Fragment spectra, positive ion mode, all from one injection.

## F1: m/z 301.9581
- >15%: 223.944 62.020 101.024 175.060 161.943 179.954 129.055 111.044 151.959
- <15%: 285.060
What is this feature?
Fragments with one fitting formula: 101.024 C4H5O3+. No formula scored well. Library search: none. It comes off at 2.2 min.

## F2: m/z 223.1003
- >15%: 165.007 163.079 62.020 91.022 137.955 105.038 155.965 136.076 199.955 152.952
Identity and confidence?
Best ion formula, uncertain: C8H16NO6+. What was isolated is the M+1 isotope of that ion. It comes off at 2.2 min.

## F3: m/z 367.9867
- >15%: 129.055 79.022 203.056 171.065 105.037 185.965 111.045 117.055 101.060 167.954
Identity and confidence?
Fragments with one fitting formula: 117.055 C5H9O3+, 101.060 C5H9O2+. Candidate ion formulas, none certain: C9H12N3O7P2S+ (score 0.12, explains 92%). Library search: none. It comes off at 2.2 min.

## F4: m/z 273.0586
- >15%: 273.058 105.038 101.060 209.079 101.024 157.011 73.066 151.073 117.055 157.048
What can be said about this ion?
Fragments with one fitting formula: 117.055 C5H9O3+, 101.060 C5H9O2+, 101.024 C4H5O3+, 73.066 C4H9O+. No formula scored well. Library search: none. It comes off at 2.0 min.

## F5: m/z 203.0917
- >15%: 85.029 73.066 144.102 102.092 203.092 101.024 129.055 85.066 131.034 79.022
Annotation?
Fragments with one fitting formula: 101.024 C4H5O3+, 85.066 C5H9O+, 85.029 C4H5O2+, 73.066 C4H9O+. No formula scored well. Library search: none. It comes off at 2.0 min.

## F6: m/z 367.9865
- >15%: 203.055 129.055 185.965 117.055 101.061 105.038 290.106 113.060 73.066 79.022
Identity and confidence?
Fragments with one fitting formula: 117.055 C5H9O3+, 113.060 C6H9O2+, 101.061 C5H9O2+, 73.066 C4H9O+. Candidate ion formulas, none certain: C12H11NNaO7S2+ (score 0.24, explains 78%); C9H12N3O7P2S+ (score 0.19, explains 82%). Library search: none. It comes off at 2.0 min.

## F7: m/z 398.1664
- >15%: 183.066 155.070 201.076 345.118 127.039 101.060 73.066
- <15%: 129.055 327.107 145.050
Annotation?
Fragments with one fitting formula: 101.060 C5H9O2+, 73.066 C4H9O+. No formula scored well. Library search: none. It comes off at 2.0 min.

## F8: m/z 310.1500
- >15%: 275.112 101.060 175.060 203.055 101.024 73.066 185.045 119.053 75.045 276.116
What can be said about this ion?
Likely formula C12H20O8 ([M+NH4]+, ion C12H24NO8+). It comes off at 2.1 min.
Assigned peaks: 73.066 = C4H9O+; 75.045 = C3H7O2+; 101.024 = C4H5O3+; 101.060 = C5H9O2+; 175.060 = C7H11O5+; 275.112 = C12H19O7+ loss of H2O + NH3

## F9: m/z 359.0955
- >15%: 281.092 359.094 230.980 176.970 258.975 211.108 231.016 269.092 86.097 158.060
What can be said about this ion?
Fragments with one fitting formula: 86.097 C5H12N+. No formula scored well. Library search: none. It comes off at 2.1 min.

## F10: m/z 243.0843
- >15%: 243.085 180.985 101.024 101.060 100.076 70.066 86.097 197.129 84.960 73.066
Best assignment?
Fragments with one fitting formula: 101.060 C5H9O2+, 101.024 C4H5O3+, 100.076 C5H10NO+, 73.066 C4H9O+. No formula scored well. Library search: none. It comes off at 2.0 min.

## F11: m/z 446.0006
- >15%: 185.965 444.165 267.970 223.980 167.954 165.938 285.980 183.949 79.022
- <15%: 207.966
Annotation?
Likely inorganic or metal-containing ion. It comes off at 2.1 min.

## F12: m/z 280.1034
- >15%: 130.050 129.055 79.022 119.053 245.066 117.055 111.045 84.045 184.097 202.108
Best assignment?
Best ion formula, uncertain: C10H18NO8+. A better scan would help confirm this. It comes off at 2.1 min.
Assigned peaks: 111.045 = C6H7O2+; 117.055 = C5H9O3+; 129.055 = C6H9O3+; 184.097 = C9H14NO3+ loss of CH4O5; 202.108 = C9H16NO4+ loss of CH2O4; 245.066 = C10H13O7+ loss of H2O + NH3

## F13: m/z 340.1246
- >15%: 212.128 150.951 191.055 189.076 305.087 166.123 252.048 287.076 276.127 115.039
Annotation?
Best ion formula, uncertain: C12H22NO10+. A better scan would help confirm this. It comes off at 2.0 min.
Assigned peaks: 115.039 = C5H7O3+; 166.123 = C10H16NO+; 189.076 = C8H13O5+; 191.055 = C7H11O6+; 287.076 = C12H15O8+ loss of 2 H2O + NH3; 305.087 = C12H17O9+ loss of H2O + NH3

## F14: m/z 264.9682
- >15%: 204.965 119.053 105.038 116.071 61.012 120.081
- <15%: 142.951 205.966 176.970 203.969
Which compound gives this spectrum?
No formula scored well. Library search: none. It comes off at 2.0 min.

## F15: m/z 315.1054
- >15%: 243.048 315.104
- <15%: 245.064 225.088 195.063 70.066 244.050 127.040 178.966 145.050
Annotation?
Fragments with one fitting formula: 127.040 C6H7O3+, 70.066 C4H8N+. No formula scored well. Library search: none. It comes off at 2.0 min.

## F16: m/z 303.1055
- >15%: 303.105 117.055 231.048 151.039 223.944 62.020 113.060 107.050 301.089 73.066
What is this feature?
Fragments with one fitting formula: 117.055 C5H9O3+, 107.050 C7H7O+, 73.066 C4H9O+. No formula scored well. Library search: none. It comes off at 2.0 min.

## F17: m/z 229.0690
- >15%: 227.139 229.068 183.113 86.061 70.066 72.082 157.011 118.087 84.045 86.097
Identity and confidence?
Fragments with one fitting formula: 86.061 C4H8NO+, 84.045 C4H6NO+, 70.066 C4H8N+. No formula scored well. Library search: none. It comes off at 2.2 min.

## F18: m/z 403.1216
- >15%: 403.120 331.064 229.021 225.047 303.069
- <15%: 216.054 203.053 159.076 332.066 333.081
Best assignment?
Fragments with one fitting formula: 159.076 C6H11N2O3+. No formula scored well. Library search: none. It comes off at 2.0 min.

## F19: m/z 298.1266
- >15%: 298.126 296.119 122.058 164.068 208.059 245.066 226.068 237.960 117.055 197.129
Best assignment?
Fragments with one fitting formula: 117.055 C5H9O3+. No formula scored well. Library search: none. It comes off at 2.2 min.

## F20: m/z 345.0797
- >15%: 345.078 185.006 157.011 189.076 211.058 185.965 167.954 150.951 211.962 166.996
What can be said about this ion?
No formula scored well. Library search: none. It comes off at 2.1 min.

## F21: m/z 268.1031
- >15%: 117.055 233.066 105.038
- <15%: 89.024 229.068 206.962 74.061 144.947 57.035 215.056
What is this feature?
Best ion formula, uncertain: C9H18NO8+. This spectrum alone may not be enough to confirm it. It comes off at 2.0 min.
Assigned peaks: 57.035 = C3H5O+; 89.024 = C3H5O3+; 117.055 = C5H9O3+; 215.056 = C9H11O6+ loss of 2 H2O + NH3; 233.066 = C9H13O7+ loss of H2O + NH3

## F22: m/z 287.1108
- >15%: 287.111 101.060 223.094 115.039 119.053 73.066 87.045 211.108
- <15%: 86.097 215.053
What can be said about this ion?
Fragments with one fitting formula: 115.039 C5H7O3+, 101.060 C5H9O2+, 87.045 C4H7O2+, 86.097 C5H12N+, 73.066 C4H9O+. No formula scored well. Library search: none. It comes off at 2.2 min.

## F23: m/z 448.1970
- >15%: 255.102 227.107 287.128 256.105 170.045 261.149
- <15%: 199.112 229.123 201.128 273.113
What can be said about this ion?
No formula scored well. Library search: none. It comes off at 2.1 min.

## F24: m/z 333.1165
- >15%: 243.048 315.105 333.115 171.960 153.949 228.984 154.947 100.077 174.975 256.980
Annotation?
Fragments with one fitting formula: 100.077 C5H10NO+. No formula scored well. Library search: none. It comes off at 2.2 min.

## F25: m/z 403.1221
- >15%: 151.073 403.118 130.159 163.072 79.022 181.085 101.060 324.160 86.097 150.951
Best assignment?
Fragments with one fitting formula: 130.159 C8H20N+, 86.097 C5H12N+. No formula scored well. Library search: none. It comes off at 2.2 min.

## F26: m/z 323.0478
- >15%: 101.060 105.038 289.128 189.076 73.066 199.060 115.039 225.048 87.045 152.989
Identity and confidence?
Fragments with one fitting formula: 115.039 C5H7O3+, 101.060 C5H9O2+, 87.045 C4H7O2+, 73.066 C4H9O+. No formula scored well. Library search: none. It comes off at 2.0 min.

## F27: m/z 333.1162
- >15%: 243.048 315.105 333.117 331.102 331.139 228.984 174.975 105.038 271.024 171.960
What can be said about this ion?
Best ion formula, uncertain: C14H21O9+. A better scan would help confirm this. It comes off at 2.0 min.

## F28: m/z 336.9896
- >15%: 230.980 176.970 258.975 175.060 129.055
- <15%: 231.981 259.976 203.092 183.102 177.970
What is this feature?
Likely inorganic or metal-containing ion. A better scan would help confirm this. It comes off at 2.2 min.

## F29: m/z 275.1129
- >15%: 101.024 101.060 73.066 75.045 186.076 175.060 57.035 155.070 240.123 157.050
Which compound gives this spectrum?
Likely formula C12H18O7 ([M+H]+, ion C12H19O7+). It comes off at 2.1 min.
Assigned peaks: 57.035 = C3H5O+; 73.066 = C4H9O+; 75.045 = C3H7O2+; 101.024 = C4H5O3+; 101.060 = C5H9O2+; 155.070 = C8H11O3+; 157.050 = C7H9O4+; 175.060 = C7H11O5+

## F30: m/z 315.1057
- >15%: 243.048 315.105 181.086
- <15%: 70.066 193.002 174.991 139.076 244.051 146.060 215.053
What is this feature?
Fragments with one fitting formula: 70.066 C4H8N+. No formula scored well. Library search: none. It comes off at 2.2 min.

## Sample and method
Sample origin: Fusarium fujikuroi
Mass spectrometer: Q Exactive
Medium: low-nitrogen ICI medium (6 mM NH4NO3)
Treatment: unconditioned medium control
Material: culture extract
Title: Fusarium
